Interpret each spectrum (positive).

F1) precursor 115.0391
strong (25-100%)	115.0391 [precursor]	87.0442 [C4H7O2+ (loss of CO)]
medium (5-25%)	87.0078 [C3H3O3+ (loss of C2H4)]	97.0286 [C5H5O2+ (loss of H2O)]	92.9482	74.9379
weak (0-5%)	88.9685	73.0288	85.0286
What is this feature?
Likely formula C5H6O3 ([M+H]+, ion C5H7O3+). A better scan would help confirm this. Confidence 0.83. RT 6.3 min.
Ranked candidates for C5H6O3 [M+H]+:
  CC1=C(O)C(=O)CO1: 0.14
  2,3-dihydro-1,4-dioxepin-5-one, O=C1C=COCCO1: 0.07
  oxane-2,4-dione, O=C1CCOC(=O)C1: 0.04
  other: 0.75

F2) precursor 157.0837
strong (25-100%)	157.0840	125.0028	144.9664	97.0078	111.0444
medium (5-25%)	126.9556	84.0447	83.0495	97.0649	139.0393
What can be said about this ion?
Tentative composition C6H14NaO3+. This spectrum alone may not be enough to confirm it. RT 6.3 min.

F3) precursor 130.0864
strong (25-100%)	84.0446 [C4H6NO+ (loss of C2H6O)]	125.9611	130.0864 [precursor]	97.0077
medium (5-25%)	71.9296	107.9505	84.0810 [C5H10N+ (loss of CH2O2)]	88.0758 [C4H10NO+ (loss of C2H2O)]	112.0758 [C6H10NO+ (loss of H2O)]	85.0285 [C4H5O2+ (loss of C2H7N)]
What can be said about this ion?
Likely formula C6H11NO2 ([M+H]+, ion C6H12NO2+). Confidence 0.86. RT 6.3 min.

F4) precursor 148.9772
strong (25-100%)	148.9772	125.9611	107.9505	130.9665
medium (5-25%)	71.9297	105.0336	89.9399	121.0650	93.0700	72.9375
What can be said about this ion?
Likely iron adduct ion: FeC2H7NO3+. Confidence 0.97. RT 6.3 min.

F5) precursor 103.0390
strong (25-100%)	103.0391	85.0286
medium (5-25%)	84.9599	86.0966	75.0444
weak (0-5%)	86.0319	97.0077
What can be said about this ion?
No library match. No formula scored well. Losses from the precursor: H2O to 85.0286, CO to 75.0444. Low-mass fragments fit 85.0286 C4H5O2+, 75.0444 C3H7O2+. RT 6.3 min.

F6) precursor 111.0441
strong (25-100%)	111.0442 [precursor]	83.0494 [C5H7O+ (loss of CO)]
weak (0-5%)	93.0700	106.0044	93.0338 [C6H5O+ (loss of H2O)]	82.0528	88.0044
Best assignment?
Likely formula C6H6O2 ([M+H]+, ion C6H7O2+). Confidence 0.82. RT 6.3 min.
Ranked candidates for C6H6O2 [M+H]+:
  Hydroquinone, Oc1ccc(O)cc1: 0.09
  Resorcinol, Oc1cccc(O)c1: 0.06
  Catechol, Oc1ccccc1O: 0.06
  5-Methylfurfural, Cc1ccc(C=O)o1: 0.04
  other: 0.75

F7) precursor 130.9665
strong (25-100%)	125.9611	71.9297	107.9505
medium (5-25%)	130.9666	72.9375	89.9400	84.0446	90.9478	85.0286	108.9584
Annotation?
Likely inorganic or metal-containing ion. Confidence 0.80. RT 6.3 min.

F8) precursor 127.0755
strong (25-100%)	109.0286	81.0338 [C5H5O+ (loss of C2H6O)]	99.0442 [C5H7O2+ (loss of C2H4)]	71.0495 [C4H7O+ (loss of C3H4O)]
medium (5-25%)	85.0286 [C4H5O2+ (loss of C3H6)]	81.0701 [C6H9+ (loss of CH2O2)]	99.0806 [C6H11O+ (loss of CO)]	83.0494 [C5H7O+ (loss of C2H4O)]
weak (0-5%)	127.0752 [precursor]	83.0130 [C4H3O2+ (loss of C3H8)]
Which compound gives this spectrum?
Likely formula C7H10O2 ([M+H]+, ion C7H11O2+). Confidence 0.80. RT 6.3 min.
Ranked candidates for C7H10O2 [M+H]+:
  2-(Ethoxymethyl)furan, CCOCc1ccco1: 0.31
  6-heptynoic acid, C#CCCCCC(=O)O: 0.08
  3-propylcyclobutane-1,2-dione, CCCC1CC(=O)C1=O: 0.03
  other: 0.58

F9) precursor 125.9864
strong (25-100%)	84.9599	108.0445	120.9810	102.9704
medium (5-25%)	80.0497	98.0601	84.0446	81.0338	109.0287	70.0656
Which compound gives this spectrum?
Likely calcium adduct ion: CaC3H4NO2+. Confidence 0.65. RT 6.3 min.

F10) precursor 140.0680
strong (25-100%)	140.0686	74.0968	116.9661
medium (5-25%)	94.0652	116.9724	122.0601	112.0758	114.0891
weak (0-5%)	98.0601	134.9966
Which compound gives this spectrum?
Likely inorganic or metal-containing ion. A better scan would help confirm this. Confidence 0.73. RT 6.3 min.

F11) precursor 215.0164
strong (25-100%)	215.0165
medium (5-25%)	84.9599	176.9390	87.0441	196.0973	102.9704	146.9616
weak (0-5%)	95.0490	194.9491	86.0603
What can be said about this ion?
Tentative composition C6H8NaO7+. A better scan would help confirm this. RT 6.3 min.

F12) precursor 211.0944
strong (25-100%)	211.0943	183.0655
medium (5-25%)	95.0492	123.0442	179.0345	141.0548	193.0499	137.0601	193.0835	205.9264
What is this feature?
Tentative composition C9H16NaO4+. This ion alone may not settle the call. RT 6.3 min.

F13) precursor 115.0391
strong (25-100%)	115.0391 [precursor]	87.0442 [C4H7O2+ (loss of CO)]
medium (5-25%)	87.0078 [C3H3O3+ (loss of C2H4)]	74.9379	97.0285 [C5H5O2+ (loss of H2O)]
weak (0-5%)	92.9482	88.9686	73.0288	110.9588	90.9478
Best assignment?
Likely formula C5H6O3 ([M+H]+, ion C5H7O3+). Confidence 0.88. RT 6.4 min.
Ranked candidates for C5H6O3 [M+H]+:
  2,3-dihydro-1,4-dioxepin-5-one, O=C1C=COCCO1: 0.10
  2H-pyran-4,5-diol, OC1=CCOC=C1O: 0.03
  other: 0.87

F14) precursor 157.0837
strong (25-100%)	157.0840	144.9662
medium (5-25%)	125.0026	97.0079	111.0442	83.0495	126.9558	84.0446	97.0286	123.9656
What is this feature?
Tentative composition C6H14NaO3+. This spectrum alone may not be enough to confirm it. RT 6.4 min.

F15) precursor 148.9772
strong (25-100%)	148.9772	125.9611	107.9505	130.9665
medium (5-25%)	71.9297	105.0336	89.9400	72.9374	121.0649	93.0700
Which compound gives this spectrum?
Likely iron adduct ion: FeC2H7NO3+. Confidence 0.97. RT 6.4 min.

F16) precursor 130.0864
strong (25-100%)	84.0446 [C4H6NO+ (loss of C2H6O)]	125.9611	130.0864 [precursor]	97.0077
medium (5-25%)	71.9296	107.9505	84.0810 [C5H10N+ (loss of CH2O2)]	88.0758 [C4H10NO+ (loss of C2H2O)]	120.0237	85.0285 [C4H5O2+ (loss of C2H7N)]
What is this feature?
Likely formula C6H11NO2 ([M+H]+, ion C6H12NO2+). Confidence 0.86. RT 6.4 min.

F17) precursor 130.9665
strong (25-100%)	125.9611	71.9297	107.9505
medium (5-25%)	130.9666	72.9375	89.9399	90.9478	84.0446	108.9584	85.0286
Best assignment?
Likely inorganic or metal-containing ion. Confidence 0.80. RT 6.5 min.

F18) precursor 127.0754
strong (25-100%)	109.0286	81.0337 [C5H5O+ (loss of C2H6O)]	99.0442 [C5H7O2+ (loss of C2H4)]	71.0495 [C4H7O+ (loss of C3H4O)]
medium (5-25%)	85.0286 [C4H5O2+ (loss of C3H6)]	81.0700 [C6H9+ (loss of CH2O2)]	99.0805 [C6H11O+ (loss of CO)]	83.0493 [C5H7O+ (loss of C2H4O)]	127.0753 [precursor]
weak (0-5%)	109.0648 [C7H9O+ (loss of H2O)]
Best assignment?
Likely formula C7H10O2 ([M+H]+, ion C7H11O2+). Confidence 0.80. RT 6.5 min.
Ranked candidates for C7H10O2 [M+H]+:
  2-(Ethoxymethyl)furan, CCOCc1ccco1: 0.31
  6-heptynoic acid, C#CCCCCC(=O)O: 0.08
  3-propylcyclobutane-1,2-dione, CCCC1CC(=O)C1=O: 0.03
  other: 0.58

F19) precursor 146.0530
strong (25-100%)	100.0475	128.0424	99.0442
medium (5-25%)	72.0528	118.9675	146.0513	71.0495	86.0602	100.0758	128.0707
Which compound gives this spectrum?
Composition C6H9O4+; not identified further. The selected precursor is its M+1 isotope peak. RT 6.5 min.

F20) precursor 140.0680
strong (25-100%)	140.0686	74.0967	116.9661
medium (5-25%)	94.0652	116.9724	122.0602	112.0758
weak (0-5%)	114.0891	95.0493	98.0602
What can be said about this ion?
Likely inorganic or metal-containing ion. A better scan would help confirm this. Confidence 0.77. RT 6.5 min.

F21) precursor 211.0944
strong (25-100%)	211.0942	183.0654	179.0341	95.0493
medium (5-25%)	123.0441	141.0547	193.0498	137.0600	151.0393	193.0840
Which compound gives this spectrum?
Tentative composition C9H16NaO4+. This ion alone may not settle the call. RT 6.5 min.

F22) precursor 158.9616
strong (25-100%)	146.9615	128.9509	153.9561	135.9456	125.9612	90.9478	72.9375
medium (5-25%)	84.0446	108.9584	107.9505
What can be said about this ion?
Likely inorganic or metal-containing ion. Confidence 0.80. RT 6.5 min.

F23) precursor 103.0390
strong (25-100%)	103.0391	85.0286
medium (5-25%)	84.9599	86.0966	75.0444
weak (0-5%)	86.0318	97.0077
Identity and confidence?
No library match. No formula scored well. Losses from the precursor: H2O to 85.0286, CO to 75.0444. Low-mass fragments fit 85.0286 C4H5O2+, 75.0444 C3H7O2+. RT 6.6 min.

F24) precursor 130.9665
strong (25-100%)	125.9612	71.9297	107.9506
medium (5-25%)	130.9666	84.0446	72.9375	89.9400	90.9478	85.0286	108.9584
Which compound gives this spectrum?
Likely inorganic or metal-containing ion. Confidence 0.80. RT 6.6 min.

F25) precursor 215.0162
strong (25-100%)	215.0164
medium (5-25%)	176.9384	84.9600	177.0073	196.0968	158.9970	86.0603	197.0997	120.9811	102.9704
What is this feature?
Tentative composition C6H8NaO7+. A better scan would help confirm this. RT 6.6 min.

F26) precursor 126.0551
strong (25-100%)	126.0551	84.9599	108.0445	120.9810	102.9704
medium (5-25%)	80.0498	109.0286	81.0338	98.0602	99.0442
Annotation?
Likely formula C6H7NO2 ([M+H]+, ion C6H8NO2+). RT 6.6 min.

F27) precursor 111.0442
strong (25-100%)	111.0443 [precursor]	83.0494 [C5H7O+ (loss of CO)]
weak (0-5%)	93.0335 [C6H5O+ (loss of H2O)]	93.0698	82.0527	106.0044	88.0045	91.0544	95.0493
What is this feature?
Likely formula C6H6O2 ([M+H]+, ion C6H7O2+). Confidence 0.82. RT 6.7 min.
Ranked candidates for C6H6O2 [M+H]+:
  Hydroquinone, Oc1ccc(O)cc1: 0.09
  Resorcinol, Oc1cccc(O)c1: 0.06
  Catechol, Oc1ccccc1O: 0.06
  5-Methylfurfural, Cc1ccc(C=O)o1: 0.04
  other: 0.75

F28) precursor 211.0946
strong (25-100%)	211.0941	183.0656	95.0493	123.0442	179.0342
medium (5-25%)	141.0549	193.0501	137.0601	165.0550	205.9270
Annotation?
Tentative composition C9H16NaO4+. This spectrum alone may not be enough to confirm it. RT 6.7 min.

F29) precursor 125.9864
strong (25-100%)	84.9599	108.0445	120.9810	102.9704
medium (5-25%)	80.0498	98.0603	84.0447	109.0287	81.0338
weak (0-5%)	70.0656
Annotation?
Likely calcium adduct ion: CaC3H4NO2+. Confidence 0.65. RT 6.7 min.

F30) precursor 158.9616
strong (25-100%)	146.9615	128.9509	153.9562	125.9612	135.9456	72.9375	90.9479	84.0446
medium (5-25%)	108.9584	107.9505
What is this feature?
Likely inorganic or metal-containing ion. Confidence 0.80. RT 6.7 min.

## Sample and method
Sample origin: Solanum lycopersicum
Mass spectrometer: Q Exactive
Method: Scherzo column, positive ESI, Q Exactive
Extract: methanol-water (1:1)
Material: Locular Tissue
Dataset: Tomato Endophyte Positive Mode
Repository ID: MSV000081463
